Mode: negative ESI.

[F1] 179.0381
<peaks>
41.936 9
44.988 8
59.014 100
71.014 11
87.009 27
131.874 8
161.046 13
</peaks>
Formula candidates: C6H11O4S- 0.63. The first would be C6H12O4S as [M-H]-. If C6H11O4S-: peaks explained: 87.009 C3H3O3-, 71.014 C3H3O2-, 59.014 C2H3O2-. Elutes at 387 s. Energy setting: 77.

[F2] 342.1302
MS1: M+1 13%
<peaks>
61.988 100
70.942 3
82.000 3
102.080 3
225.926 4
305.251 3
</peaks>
Formula candidates: C14H20N3O7- 0.21. Elutes at 241 s. Energy setting: 77.

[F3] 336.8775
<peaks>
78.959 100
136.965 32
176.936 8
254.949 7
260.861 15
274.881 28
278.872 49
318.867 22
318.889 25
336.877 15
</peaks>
Reads as inorganic or metal-containing ion. The spectrum may be mixed. Elutes at 514 s. Energy setting: 77.

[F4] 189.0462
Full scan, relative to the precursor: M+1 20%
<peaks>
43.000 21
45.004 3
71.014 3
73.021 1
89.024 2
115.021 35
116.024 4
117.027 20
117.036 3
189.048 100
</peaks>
No annotation. Elutes at 266 s. Energy setting: 77.

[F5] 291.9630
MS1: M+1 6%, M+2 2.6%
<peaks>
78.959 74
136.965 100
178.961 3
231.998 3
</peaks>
Formula candidates: C4H8NO10P2- 0.83. If C4H8NO10P2-: fragments: 136.965 C2H2O5P-, 78.959 O3P-. Elutes at 472 s. Energy setting: 77.

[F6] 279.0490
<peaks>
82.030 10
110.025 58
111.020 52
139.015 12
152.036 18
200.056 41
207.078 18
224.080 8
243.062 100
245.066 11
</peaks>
By mass alone: 139.015 C5H3N2O3-, 111.020 C4H3N2O2-, 110.025 C5H4NO2-, 82.030 C4H4NO-. The spectrum may be mixed. Elutes at 206 s. Energy setting: 77.

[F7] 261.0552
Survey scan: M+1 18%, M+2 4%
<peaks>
74.025 61 = C2H4NO2-
97.041 34 = C4H5N2O-
112.041 33 = C5H6NO2-
116.051 34 = C8H6N-
140.072 49 = C7H10NO2-
155.083 63 = C7H11N2O2-
165.067 59 = C8H9N2O2- (CH4O3S lost)
183.078 55 = C8H11N2O3- (CH2O2S lost)
203.083 100
227.068 47 = C9H11N2O5- (H2S lost)
</peaks>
Ion formula C9H13N2O5S-; adduct and structure open. Likely class: Carboxylic acids and derivatives. Elutes at 300 s. Energy setting: 77.

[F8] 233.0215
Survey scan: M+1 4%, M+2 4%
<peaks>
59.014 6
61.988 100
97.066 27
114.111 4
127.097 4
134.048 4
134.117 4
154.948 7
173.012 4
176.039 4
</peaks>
By mass alone: 97.066 C6H9O-, 59.014 C2H3O2-. Elutes at 324 s. Energy setting: 77.

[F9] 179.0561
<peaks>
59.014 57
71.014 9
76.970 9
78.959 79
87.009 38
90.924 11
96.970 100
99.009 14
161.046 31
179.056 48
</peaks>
Ion formula C6H11O6-; adduct and structure open. The spectrum may be mixed. Elutes at 586 s. Energy setting: 77.

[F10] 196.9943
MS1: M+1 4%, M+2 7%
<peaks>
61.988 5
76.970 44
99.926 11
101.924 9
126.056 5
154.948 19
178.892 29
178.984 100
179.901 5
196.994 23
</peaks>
Reads as inorganic or metal-containing ion. Elutes at 481 s. Energy setting: 77.

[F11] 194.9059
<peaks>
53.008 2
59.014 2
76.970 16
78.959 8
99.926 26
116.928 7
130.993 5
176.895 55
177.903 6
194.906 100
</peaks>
Reads as inorganic or metal-containing ion. Elutes at 353 s. Energy setting: 77.

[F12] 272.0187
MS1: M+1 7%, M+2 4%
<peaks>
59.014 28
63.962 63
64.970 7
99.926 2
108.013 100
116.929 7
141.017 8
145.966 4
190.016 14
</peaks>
By mass alone: 59.014 C2H3O2-. Formula candidates: C7H15NO4PS2- 0.13. Elutes at 380 s. Energy setting: 77.

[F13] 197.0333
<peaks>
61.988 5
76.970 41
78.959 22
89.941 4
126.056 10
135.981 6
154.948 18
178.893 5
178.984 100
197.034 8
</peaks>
Reads as inorganic or metal-containing ion. The spectrum may be mixed. Elutes at 414 s. Energy setting: 77.

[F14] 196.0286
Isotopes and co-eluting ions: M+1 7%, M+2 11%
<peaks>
61.988 55
79.957 55
80.965 33 = HO3S-
106.981 12 = C2H3O3S- (C3H7NO2 lost)
122.073 10
124.007 43 = C2H6NO3S- (C3H4O2 lost)
137.987 48 = C2H4NO4S- (C3H6O lost)
152.002 25 = C3H6NO4S- (C2H4O lost)
160.842 36
196.029 100 = C5H10NO5S- (precursor)
</peaks>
Ion formula C5H10NO5S-; adduct and structure open. This scan alone may not settle the call. Elutes at 220 s. Energy setting: 77.

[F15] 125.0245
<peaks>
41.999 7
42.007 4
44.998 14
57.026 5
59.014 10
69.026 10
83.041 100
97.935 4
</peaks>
C6H5O3-; most likely C6H6O3 as [M-H]-. No structure assigned. Some main peaks are unassigned, so the spectrum may be mixed. Elutes at 461 s. Energy setting: 77.

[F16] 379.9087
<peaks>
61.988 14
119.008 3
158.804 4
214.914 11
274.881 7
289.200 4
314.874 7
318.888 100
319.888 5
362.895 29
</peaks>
Reads as inorganic or metal-containing ion. Elutes at 631 s. Energy setting: 77.

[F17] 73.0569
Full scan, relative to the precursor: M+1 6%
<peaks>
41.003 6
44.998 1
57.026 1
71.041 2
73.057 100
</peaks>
Tentative composition C4H7O-. The selected precursor is its M+2 isotope peak. Elutes at 402 s. Energy setting: 77.

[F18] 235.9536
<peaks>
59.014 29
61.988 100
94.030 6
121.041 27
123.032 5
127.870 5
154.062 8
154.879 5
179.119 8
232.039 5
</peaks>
Unknown. Elutes at 403 s. Energy setting: 77.

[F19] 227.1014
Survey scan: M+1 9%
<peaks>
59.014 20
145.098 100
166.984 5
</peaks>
By mass alone: 145.098 C6H13N2O2-, 59.014 C2H3O2-. Elutes at 530 s. Energy setting: 77.

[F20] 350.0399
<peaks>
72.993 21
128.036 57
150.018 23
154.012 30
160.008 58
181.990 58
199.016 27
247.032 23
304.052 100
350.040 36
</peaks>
By mass alone: 128.036 C5H6NO3-, 72.993 C2HO3-. Elutes at 434 s. Energy setting: 77.

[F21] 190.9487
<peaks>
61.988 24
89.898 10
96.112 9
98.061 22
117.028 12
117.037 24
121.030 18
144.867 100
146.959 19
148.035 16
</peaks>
Tentative composition C7H3Cl2O2-. The selected precursor is its M+2 isotope peak. Elutes at 269 s. Energy setting: 77.

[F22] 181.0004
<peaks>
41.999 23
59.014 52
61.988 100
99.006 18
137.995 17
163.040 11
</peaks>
By mass alone: 59.014 C2H3O2-. The spectrum may be mixed. Elutes at 249 s. Energy setting: 77.

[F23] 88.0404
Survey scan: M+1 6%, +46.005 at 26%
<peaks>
41.003 6 = C2HO- (CH5NO lost)
43.019 32 = C2H3O- (CH3NO lost)
59.014 3 = C2H3O2- (CH3N lost)
71.014 2 = C3H3O2- (NH3 lost)
88.040 100 = C3H6NO2- (precursor)
</peaks>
Tentatively Lactamide, CC(O)C(N)=O (C3H7NO2, [M-H]-). Elutes at 571 s. Energy setting: 77.
Ranked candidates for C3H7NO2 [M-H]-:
  Lactamide, CC(O)C(N)=O, p=66%
  Alanine, CC(N)C(=O)O, p=4%
  something else, p=30%

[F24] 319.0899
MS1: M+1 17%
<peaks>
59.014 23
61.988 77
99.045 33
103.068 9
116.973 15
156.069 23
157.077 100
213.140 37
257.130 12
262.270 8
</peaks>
By mass alone: 157.077 C10H9N2-, 99.045 C5H7O2-, 59.014 C2H3O2-. Elutes at 291 s. Energy setting: 77.

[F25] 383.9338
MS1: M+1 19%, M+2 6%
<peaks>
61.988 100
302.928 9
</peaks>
Formula candidates: C9H6NO12S2- 0.09. Elutes at 627 s. Energy setting: 77.

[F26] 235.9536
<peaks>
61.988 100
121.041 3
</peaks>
Formula candidates: C5H3ClN3O4S- 0.09. Elutes at 593 s. Energy setting: 77.

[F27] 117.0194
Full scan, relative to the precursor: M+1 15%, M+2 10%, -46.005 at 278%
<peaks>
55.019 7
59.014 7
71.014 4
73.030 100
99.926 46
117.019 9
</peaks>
Mass differences fit CO2 to 73.030. By mass alone: 73.030 C3H5O2-, 59.014 C2H3O2-, 55.019 C3H3O-. Elutes at 345 s. Energy setting: 77.

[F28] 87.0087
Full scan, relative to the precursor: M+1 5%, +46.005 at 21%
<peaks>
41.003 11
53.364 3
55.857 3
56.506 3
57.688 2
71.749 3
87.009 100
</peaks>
Ion formula C3H3O3-; adduct and structure open. This scan alone may not settle the call. Elutes at 351 s. Energy setting: 77.

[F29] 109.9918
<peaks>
41.999 11 = CNO- (H4O2S lost)
66.035 6
79.957 27
80.965 100 = HO3S- (CH3N lost)
103.098 3
109.992 70 = CH4NO3S- (precursor)
</peaks>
[M-H]- of CH5NO3S, probably Aminomethylsulfonic acid, NCS(=O)(=O)O. Elutes at 268 s. Energy setting: 77.
Ranked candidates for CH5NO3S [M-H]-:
  Aminomethylsulfonic acid, NCS(=O)(=O)O, p=79%
  CN=S(=O)(O)O, p=5%
  something else, p=16%

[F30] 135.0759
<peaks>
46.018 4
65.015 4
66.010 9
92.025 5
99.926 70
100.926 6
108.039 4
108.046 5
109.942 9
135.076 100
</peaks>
Not annotated. The spectrum may be mixed. Elutes at 216 s. Energy setting: 77.

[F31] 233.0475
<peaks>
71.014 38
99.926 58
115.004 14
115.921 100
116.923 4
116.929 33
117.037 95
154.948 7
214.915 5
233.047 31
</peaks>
By mass alone: 115.004 C4H3O4-, 71.014 C3H3O2-. The spectrum may be mixed. Elutes at 433 s. Energy setting: 77.

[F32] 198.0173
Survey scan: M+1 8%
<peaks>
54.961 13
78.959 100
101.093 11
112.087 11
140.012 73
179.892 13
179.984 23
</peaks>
Formula candidates: C4H9NO6P- 0.77. The first would be C4H10NO6P as [M-H]-. If C4H9NO6P-: peaks explained: 140.012 C2H7NO4P-, 78.959 O3P-. Elutes at 445 s. Energy setting: 77.

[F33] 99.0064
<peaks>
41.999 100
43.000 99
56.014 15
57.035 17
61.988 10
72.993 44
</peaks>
No annotation. The spectrum may be mixed. Elutes at 233 s. Energy setting: 77.

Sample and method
Organism or sample type: Mus musculus
MS platform: Thermo orbitrap exploris 240
Preparation in this study: Cells extracted with cold methanol containing D8-Phe, chloroform/water partition, 10-kDa filtration of aqueous phase; HILIC (BEH Amide) Vanquish coupled to Orbitrap Exploris 240, negative mode.
This injection: material: differentiated brown adipocytes; genotype: MBC knockout; time: 24 h; treatment: 13C-labelled BCAA (Leu, Ile, Val) tracer; Cell
Data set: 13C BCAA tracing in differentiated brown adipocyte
